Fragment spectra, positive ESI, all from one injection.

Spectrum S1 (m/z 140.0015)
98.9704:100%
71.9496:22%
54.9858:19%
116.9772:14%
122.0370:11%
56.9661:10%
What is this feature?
Reads as inorganic or metal-containing ion. Estimated probability 0.80. Eluted at 8 s.

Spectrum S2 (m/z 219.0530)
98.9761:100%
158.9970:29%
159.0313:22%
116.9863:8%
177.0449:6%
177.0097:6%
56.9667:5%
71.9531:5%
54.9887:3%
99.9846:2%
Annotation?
Reads as metal adduct ion. Estimated probability 0.60. Eluted at 9 s.

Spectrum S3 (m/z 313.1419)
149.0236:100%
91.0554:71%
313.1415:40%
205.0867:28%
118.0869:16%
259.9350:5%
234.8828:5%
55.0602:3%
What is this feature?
[M+H]+ of C19H20O4; probably Benzyl butyl phthalate, CCCCOC(=O)c1ccccc1C(=O)OCc1ccccc1 or a near isomer. Likely class: Benzene and substituted derivatives. Estimated probability 0.80. Eluted at 9 s.
Ranked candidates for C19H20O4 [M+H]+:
Benzyl butyl phthalate, CCCCOC(=O)c1ccccc1C(=O)OCc1ccccc1 0.44
not listed 0.56
Annotated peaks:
313.1415: C19H21O4+ precursor
205.0867: C12H13O3+
149.0236: C8H5O3+
91.0554: C7H7+

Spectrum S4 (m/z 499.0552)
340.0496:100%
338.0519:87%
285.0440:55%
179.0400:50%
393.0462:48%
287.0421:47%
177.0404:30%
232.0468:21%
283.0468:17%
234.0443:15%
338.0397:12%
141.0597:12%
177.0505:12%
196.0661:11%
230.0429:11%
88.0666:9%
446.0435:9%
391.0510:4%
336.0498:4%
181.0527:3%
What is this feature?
Reads as inorganic or metal-containing ion. A better scan would help confirm this. Estimated probability 0.72. Eluted at 22 s.

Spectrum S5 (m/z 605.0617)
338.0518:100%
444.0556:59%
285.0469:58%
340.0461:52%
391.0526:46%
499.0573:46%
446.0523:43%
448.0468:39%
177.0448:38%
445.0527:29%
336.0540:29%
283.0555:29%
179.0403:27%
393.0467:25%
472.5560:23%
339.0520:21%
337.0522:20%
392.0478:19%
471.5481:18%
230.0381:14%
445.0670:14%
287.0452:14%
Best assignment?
Reads as inorganic or metal-containing ion. A better scan would help confirm this. Estimated probability 0.78. Eluted at 22 s.

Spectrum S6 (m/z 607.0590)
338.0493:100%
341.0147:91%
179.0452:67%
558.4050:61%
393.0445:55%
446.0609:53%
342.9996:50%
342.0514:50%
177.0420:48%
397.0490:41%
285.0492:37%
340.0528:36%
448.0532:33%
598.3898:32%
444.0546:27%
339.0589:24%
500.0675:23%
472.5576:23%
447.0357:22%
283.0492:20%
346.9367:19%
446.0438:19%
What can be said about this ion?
Reads as inorganic or metal-containing ion. A better scan would help confirm this. Estimated probability 0.78. Eluted at 23 s.

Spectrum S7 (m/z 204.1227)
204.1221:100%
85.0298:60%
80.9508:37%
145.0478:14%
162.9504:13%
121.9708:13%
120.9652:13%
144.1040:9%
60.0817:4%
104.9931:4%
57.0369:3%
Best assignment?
Ion formula C9H18NO4+; adduct and structure open. Eluted at 24 s.

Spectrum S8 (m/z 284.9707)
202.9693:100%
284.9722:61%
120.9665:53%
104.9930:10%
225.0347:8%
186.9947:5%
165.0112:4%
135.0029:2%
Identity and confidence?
Reads as inorganic or metal-containing ion. Estimated probability 0.80. Eluted at 24 s.

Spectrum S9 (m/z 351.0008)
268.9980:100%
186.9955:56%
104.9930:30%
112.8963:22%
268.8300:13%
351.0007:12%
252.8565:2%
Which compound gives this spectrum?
Probably not a sample metabolite as such: salt cluster ion, C8H12O8Na5+. Estimated probability 0.88. Eluted at 24 s.

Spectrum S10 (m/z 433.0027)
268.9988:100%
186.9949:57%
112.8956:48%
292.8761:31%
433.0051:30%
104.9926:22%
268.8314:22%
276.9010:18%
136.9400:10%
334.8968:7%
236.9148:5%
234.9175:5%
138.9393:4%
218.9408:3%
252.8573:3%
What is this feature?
Reads as inorganic or metal-containing ion. Estimated probability 0.80. Eluted at 25 s.

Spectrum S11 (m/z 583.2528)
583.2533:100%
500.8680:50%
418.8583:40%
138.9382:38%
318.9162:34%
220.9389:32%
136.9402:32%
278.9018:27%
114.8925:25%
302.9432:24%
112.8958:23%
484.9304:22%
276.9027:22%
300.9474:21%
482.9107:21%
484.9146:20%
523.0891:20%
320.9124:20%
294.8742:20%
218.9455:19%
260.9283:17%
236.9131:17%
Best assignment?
Ion formula C33H35N4O6+; adduct and structure open. A better scan would help confirm this. Eluted at 25 s.

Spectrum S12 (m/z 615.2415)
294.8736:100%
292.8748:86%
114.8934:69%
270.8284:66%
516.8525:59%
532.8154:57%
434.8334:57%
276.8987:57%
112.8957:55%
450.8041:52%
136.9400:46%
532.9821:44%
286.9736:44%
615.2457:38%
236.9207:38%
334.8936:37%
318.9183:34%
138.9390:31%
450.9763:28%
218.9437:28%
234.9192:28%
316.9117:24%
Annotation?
Ion formula C33H35N4O8+; adduct and structure open. A better scan would help confirm this. Much of the strong signal is not assigned to this ion. Eluted at 25 s.

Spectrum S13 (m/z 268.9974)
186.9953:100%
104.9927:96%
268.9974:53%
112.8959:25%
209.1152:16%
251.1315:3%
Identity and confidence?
Probably not a sample metabolite as such: salt cluster ion, C6H9O6Na4+. Estimated probability 0.97. Eluted at 26 s.

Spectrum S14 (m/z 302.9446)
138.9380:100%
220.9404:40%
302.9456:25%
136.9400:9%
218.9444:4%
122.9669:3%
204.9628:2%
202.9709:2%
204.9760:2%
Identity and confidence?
Reads as inorganic or metal-containing ion. Estimated probability 0.80. Eluted at 27 s.

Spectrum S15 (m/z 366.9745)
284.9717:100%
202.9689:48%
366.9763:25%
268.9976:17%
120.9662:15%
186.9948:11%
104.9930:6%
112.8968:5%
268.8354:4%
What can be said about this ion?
Reads as inorganic or metal-containing ion. Estimated probability 0.80. Eluted at 27 s.

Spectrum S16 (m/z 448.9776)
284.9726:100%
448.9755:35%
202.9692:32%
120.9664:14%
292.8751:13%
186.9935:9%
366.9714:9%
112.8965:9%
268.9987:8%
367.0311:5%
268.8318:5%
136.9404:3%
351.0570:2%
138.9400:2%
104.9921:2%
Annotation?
Reads as inorganic or metal-containing ion. Estimated probability 0.80. Eluted at 27 s.

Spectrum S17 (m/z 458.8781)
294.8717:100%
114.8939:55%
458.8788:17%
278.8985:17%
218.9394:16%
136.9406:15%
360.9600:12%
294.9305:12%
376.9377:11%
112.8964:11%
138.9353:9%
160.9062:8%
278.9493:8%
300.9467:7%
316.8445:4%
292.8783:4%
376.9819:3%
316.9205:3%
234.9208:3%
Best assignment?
Reads as inorganic or metal-containing ion. Estimated probability 0.80. Eluted at 27 s.

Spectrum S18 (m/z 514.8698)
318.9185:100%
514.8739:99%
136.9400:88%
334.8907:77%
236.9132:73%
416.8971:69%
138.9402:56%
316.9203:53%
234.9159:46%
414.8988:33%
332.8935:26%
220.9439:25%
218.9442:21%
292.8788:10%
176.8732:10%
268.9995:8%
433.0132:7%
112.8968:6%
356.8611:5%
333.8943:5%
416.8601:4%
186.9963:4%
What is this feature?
Reads as inorganic or metal-containing ion. Estimated probability 0.80. Eluted at 27 s.

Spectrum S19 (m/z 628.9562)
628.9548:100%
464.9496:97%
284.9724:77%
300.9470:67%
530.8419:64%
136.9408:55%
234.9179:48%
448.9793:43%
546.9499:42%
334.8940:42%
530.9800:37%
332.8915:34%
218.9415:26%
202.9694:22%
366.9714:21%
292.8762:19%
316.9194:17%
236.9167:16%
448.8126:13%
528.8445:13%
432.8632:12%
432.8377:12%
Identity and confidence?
Reads as inorganic or metal-containing ion. Estimated probability 0.80. Eluted at 27 s.

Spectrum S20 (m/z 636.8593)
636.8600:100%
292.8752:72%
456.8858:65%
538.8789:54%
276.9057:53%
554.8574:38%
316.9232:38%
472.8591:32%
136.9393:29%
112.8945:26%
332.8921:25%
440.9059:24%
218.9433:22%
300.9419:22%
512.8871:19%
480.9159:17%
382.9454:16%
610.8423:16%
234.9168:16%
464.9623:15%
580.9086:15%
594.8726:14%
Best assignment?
Reads as inorganic or metal-containing ion. Estimated probability 0.80. Eluted at 27 s.

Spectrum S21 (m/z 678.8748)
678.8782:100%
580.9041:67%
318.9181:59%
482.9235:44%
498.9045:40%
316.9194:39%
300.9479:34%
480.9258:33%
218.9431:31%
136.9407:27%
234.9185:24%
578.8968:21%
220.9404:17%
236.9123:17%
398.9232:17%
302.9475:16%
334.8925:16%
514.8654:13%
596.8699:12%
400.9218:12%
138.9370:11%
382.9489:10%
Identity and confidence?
Reads as inorganic or metal-containing ion. Estimated probability 0.80. Eluted at 28 s.

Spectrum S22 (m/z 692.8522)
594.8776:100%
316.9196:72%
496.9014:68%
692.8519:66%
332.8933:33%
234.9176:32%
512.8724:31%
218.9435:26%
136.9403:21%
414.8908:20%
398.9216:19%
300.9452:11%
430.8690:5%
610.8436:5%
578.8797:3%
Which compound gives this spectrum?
Reads as inorganic or metal-containing ion. Estimated probability 0.80. Eluted at 28 s.

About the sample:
Sample origin: Homo sapiens
This injection: treatment: aromatase inhibitor therapy; material: serum; time: 3 months; method: positive mode; clinical group: no significant arthralgia, stayed on therapy
Title: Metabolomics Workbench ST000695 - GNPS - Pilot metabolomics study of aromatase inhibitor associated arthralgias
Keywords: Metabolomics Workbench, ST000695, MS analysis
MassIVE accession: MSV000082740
